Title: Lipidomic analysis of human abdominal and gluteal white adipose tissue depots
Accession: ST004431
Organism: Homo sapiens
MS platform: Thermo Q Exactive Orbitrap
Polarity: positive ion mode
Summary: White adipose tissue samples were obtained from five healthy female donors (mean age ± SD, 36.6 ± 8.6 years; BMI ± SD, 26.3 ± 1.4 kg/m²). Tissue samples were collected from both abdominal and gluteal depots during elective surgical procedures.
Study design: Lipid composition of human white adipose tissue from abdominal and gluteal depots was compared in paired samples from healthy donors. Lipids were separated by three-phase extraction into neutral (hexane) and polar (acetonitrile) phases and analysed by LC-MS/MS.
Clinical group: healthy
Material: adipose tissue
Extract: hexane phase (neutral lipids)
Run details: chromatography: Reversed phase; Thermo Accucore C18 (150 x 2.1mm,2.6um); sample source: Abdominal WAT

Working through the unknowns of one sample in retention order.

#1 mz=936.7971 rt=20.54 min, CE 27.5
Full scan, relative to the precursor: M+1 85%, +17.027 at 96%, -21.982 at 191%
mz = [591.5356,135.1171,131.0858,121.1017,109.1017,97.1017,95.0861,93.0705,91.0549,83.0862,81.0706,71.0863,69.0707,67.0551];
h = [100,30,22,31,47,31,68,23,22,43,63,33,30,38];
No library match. No confident formula. By mass alone: 131.0858 C10H11+, 109.1017 C8H13+, 97.1017 C7H13+, 95.0861 C7H11+, 93.0705 C7H9+, 91.0549 C7H7+, 83.0862 C6H11+, 81.0706 C6H9+, 71.0863 C5H11+, 69.0707 C5H9+, 67.0551 C5H7+. Possible markers: 91.0549 (benzyl or tropylium).

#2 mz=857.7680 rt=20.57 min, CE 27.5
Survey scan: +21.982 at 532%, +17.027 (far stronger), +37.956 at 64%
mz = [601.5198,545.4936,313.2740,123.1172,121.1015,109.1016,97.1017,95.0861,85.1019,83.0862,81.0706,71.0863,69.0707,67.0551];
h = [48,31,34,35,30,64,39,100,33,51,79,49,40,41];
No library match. No confident formula. By mass alone: 109.1016 C8H13+, 97.1017 C7H13+, 95.0861 C7H11+, 85.1019 C6H13+, 83.0862 C6H11+, 81.0706 C6H9+, 71.0863 C5H11+, 69.0707 C5H9+, 67.0551 C5H7+.

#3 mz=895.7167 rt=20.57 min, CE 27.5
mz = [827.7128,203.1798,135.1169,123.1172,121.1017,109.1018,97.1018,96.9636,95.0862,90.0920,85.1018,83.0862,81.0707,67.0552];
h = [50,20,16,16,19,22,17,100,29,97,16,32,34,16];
Best ion formula, uncertain: C55H100KO6+. This ion alone may not settle the call.

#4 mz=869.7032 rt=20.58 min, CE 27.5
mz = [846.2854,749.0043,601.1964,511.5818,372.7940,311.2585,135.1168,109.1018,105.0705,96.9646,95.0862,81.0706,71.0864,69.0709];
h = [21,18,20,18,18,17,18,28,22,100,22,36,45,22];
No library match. No confident formula. By mass alone: 109.1018 C8H13+, 105.0705 C8H9+, 95.0862 C7H11+, 81.0706 C6H9+, 71.0864 C5H11+.

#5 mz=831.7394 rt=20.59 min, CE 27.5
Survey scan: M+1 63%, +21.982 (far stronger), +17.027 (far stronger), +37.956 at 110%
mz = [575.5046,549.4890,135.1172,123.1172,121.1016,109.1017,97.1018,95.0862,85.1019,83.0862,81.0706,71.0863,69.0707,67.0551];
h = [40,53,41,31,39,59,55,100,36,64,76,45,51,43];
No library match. No confident formula. By mass alone: 109.1017 C8H13+, 97.1018 C7H13+, 95.0862 C7H11+, 85.1019 C6H13+, 83.0862 C6H11+, 81.0706 C6H9+, 71.0863 C5H11+, 69.0707 C5H9+, 67.0551 C5H7+.

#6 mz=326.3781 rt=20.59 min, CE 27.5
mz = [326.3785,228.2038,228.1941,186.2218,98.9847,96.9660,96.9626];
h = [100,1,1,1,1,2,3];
Ion formula C22H48N+; adduct and structure open. This scan alone may not settle the call.

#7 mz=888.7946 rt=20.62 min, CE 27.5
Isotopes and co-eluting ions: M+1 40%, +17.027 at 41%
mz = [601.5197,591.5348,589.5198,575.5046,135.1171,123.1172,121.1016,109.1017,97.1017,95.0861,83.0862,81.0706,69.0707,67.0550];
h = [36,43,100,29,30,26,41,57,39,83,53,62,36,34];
Best ion formula, uncertain: C56H104NO6+.

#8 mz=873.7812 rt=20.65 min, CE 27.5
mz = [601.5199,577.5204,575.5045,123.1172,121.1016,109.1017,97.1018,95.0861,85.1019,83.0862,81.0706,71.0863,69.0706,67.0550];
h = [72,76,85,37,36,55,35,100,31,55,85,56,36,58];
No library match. No confident formula. By mass alone: 109.1017 C8H13+, 97.1018 C7H13+, 95.0861 C7H11+, 85.1019 C6H13+, 83.0862 C6H11+, 81.0706 C6H9+, 71.0863 C5H11+, 69.0706 C5H9+, 67.0550 C5H7+.

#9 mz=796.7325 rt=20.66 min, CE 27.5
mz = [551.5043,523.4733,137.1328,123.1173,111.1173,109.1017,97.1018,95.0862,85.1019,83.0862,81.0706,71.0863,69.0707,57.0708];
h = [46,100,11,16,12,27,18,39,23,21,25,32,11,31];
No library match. No confident formula. By mass alone: 111.1173 C8H15+, 109.1017 C8H13+, 97.1018 C7H13+, 95.0862 C7H11+, 85.1019 C6H13+, 83.0862 C6H11+, 81.0706 C6H9+, 71.0863 C5H11+, 69.0707 C5H9+.

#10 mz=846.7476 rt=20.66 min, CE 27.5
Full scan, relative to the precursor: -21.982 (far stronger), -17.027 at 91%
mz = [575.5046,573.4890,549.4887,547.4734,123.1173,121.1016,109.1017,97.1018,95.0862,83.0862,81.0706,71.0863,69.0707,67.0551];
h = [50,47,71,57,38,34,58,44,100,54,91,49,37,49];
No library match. No confident formula. By mass alone: 109.1017 C8H13+, 97.1018 C7H13+, 95.0862 C7H11+, 83.0862 C6H11+, 81.0706 C6H9+, 71.0863 C5H11+, 69.0707 C5H9+, 67.0551 C5H7+.

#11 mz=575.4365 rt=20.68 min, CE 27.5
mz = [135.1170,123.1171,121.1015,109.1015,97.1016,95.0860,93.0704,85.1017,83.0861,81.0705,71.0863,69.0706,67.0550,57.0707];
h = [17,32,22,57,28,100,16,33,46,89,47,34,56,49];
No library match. Tentative formulas, best first: C41H55N2+, score 0.49. By mass alone: 109.1015 C8H13+, 97.1016 C7H13+, 95.0860 C7H11+, 93.0704 C7H9+, 85.1017 C6H13+, 83.0861 C6H11+, 81.0705 C6H9+, 71.0863 C5H11+, 69.0706 C5H9+, 67.0550 C5H7+, 57.0707 C4H9+. The spectrum may be mixed.

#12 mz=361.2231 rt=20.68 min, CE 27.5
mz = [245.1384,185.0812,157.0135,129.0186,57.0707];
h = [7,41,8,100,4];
label = ["","C9H13O4+","C6H5O5+","C5H5O4+","C4H9+ (piece *CCCC)"]
Likely Tributyl citrate, CCCCOC(=O)CC(O)(CC(=O)OCCCC)C(=O)OCCCC (C18H32O7, [M+H]+). Class: Carboxylic acids and derivatives.
Structure candidates for C18H32O7 [M+H]+, most likely first: Tributyl citrate, CCCCOC(=O)CC(O)(CC(=O)OCCCC)C(=O)OCCCC (0.83); tris(2-methylpropyl) 2-hydroxypropane-1,2,3-tricarboxylate, CC(C)COC(=O)CC(O)(CC(=O)OCC(C)C)C(=O)OCC(C)C (0.05); none of these (0.12)

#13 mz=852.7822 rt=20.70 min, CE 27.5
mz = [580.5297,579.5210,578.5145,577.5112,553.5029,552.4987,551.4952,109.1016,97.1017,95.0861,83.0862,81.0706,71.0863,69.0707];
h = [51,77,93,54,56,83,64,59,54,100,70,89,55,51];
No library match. No confident formula. By mass alone: 109.1016 C8H13+, 97.1017 C7H13+, 95.0861 C7H11+, 83.0862 C6H11+, 81.0706 C6H9+, 71.0863 C5H11+, 69.0707 C5H9+.

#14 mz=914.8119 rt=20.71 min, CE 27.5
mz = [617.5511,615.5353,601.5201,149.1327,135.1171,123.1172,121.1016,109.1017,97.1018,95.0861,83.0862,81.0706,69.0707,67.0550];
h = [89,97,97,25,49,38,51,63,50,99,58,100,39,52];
Best ion formula, uncertain: C58H106NO6+.

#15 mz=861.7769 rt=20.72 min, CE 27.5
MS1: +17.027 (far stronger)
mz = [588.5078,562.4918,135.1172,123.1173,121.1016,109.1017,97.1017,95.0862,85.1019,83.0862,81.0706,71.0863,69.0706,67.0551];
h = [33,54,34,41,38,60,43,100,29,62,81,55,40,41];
Best ion formula, uncertain: C54H102NO6+.

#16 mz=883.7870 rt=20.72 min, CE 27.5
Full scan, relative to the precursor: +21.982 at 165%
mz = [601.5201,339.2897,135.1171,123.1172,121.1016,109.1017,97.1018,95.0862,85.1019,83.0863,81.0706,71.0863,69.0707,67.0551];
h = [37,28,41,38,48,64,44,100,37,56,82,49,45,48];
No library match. No confident formula. By mass alone: 109.1017 C8H13+, 97.1018 C7H13+, 95.0862 C7H11+, 85.1019 C6H13+, 83.0863 C6H11+, 81.0706 C6H9+, 71.0863 C5H11+, 69.0707 C5H9+, 67.0551 C5H7+.

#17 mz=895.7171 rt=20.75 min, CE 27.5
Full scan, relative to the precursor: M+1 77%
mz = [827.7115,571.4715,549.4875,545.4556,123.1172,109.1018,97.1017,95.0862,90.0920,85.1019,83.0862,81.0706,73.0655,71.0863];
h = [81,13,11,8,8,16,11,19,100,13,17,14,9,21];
Best ion formula, uncertain: C55H100KO6+. This ion alone may not settle the call.

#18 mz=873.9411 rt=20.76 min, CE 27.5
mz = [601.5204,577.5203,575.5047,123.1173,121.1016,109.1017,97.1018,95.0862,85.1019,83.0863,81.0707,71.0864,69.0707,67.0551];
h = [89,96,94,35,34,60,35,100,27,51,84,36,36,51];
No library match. No confident formula. By mass alone: 109.1017 C8H13+, 97.1018 C7H13+, 95.0862 C7H11+, 85.1019 C6H13+, 83.0863 C6H11+, 81.0707 C6H9+, 71.0864 C5H11+, 69.0707 C5H9+, 67.0551 C5H7+. The spectrum may be mixed.

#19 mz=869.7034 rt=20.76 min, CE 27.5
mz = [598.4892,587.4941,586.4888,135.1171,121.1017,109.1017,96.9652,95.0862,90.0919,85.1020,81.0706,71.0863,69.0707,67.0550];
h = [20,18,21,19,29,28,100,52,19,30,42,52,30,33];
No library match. No confident formula. By mass alone: 109.1017 C8H13+, 95.0862 C7H11+, 90.0919 C4H12NO+, 85.1020 C6H13+, 81.0706 C6H9+, 71.0863 C5H11+, 69.0707 C5H9+, 67.0550 C5H7+.

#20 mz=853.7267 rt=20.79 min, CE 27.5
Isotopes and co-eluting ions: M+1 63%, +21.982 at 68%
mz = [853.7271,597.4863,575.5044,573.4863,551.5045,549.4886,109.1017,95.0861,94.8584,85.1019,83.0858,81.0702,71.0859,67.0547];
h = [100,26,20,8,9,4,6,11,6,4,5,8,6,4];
label = ["C53H98NaO6+ (precursor)","C37H66NaO4+","","C35H66NaO4+","","","C8H13+","C7H11+","","C6H13+","C6H11+","C6H9+","C5H11+","C5H7+"]
Best ion formula, uncertain: C53H98NaO6+.

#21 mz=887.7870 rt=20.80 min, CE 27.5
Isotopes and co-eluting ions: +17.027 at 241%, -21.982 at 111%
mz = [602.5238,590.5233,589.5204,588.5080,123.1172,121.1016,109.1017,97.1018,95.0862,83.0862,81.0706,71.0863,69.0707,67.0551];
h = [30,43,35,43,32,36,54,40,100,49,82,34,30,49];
Best ion formula, uncertain: C56H104NO6+.

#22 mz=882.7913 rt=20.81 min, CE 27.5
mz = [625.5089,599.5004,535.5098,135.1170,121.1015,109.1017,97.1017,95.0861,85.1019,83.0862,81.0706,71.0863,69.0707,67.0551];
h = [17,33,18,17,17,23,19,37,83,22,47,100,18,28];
label = ["C40H67NO4+•","","C35H67O3+","","","C8H13+","C7H13+","C7H11+","C6H13+","C6H11+","C6H9+","C5H11+","C5H9+","C5H7+"]
Best ion formula, uncertain: C57H104NO5+.

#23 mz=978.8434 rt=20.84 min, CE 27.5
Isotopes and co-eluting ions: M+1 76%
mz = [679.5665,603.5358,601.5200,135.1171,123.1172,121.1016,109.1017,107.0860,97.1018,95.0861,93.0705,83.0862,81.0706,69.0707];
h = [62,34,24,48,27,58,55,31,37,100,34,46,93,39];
Best ion formula, uncertain: C63H110NO6+.

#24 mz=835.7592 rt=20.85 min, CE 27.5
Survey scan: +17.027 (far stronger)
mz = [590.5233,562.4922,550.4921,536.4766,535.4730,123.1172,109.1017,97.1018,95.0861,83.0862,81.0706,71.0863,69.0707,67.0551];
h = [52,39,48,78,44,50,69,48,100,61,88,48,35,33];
Best ion formula, uncertain: C52H100NO6+.

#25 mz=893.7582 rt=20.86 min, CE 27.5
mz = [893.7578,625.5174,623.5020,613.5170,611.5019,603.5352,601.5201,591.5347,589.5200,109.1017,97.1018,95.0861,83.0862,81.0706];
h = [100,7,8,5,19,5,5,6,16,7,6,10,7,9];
label = ["C56H102NaO6+ (precursor)","C39H70NaO4+","C39H68NaO4+","","C38H68NaO4+","C37H72NaO4+","","C36H72NaO4+","","C8H13+","C7H13+","C7H11+","C6H11+","C6H9+"]
Likely formula C56H102O6 ([M+Na]+, ion C56H102NaO6+). Class: Glycerolipids.

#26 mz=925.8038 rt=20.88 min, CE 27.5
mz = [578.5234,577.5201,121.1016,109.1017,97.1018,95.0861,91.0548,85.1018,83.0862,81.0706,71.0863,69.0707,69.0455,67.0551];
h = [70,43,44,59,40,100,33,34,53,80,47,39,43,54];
Best ion formula, uncertain: C59H106NO6+.

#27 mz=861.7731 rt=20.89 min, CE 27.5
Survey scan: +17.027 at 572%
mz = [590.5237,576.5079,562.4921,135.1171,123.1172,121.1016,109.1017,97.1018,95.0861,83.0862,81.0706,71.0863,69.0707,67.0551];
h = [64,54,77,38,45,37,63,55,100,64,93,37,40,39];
Best ion formula, uncertain: C54H102NO6+.

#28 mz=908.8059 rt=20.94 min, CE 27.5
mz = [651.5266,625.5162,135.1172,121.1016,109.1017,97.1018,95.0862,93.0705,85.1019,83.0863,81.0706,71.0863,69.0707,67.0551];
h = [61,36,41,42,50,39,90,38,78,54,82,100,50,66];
label = ["C42H69NO4+•","","","","C8H13+","C7H13+","C7H11+","C7H9+","C6H13+","C6H11+","C6H9+","C5H11+","C5H9+","C5H7+"]
Ion formula C59H106NO5+; adduct and structure open. Class: Glycerolipids. This scan alone may not settle the call.

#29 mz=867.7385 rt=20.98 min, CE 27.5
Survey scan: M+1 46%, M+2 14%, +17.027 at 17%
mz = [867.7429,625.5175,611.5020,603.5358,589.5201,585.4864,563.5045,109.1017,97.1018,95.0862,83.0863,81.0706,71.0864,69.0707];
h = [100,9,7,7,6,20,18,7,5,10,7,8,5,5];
label = ["C54H100NaO6+ (precursor)","C39H70NaO4+","C38H68NaO4+","","","C36H66NaO4+","","C8H13+","C7H13+","C7H11+","C6H11+","C6H9+","C5H11+","C5H9+"]
Best ion formula, uncertain: C54H100NaO6+.
